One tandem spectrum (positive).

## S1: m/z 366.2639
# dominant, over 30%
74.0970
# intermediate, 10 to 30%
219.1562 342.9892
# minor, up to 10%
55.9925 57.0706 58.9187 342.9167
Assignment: Best ion formula, uncertain: C21H36NO4+. Eluted at 531 s.
Fragment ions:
- m/z 74.0970 C4H12N+
- m/z 57.0706 C4H9+

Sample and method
MS platform: Q Exactive HF
Preparation in this study: Mixture of known natural product standards analysed on a Q Exactive HF with DDA MS/MS or all-ion fragmentation.
Study design: A mixture of known natural products was analysed to compare data-dependent MS/MS acquisition with all-ion fragmentation on the same instrument. The runs differ only in acquisition mode.
Method: data dependent acquisition MS/MS (DDA), Q Exactive HF
Material: mixture of known natural products
Run type: standard
Study: DDA MS/MS and AIF of a mixture of known Natural Products.
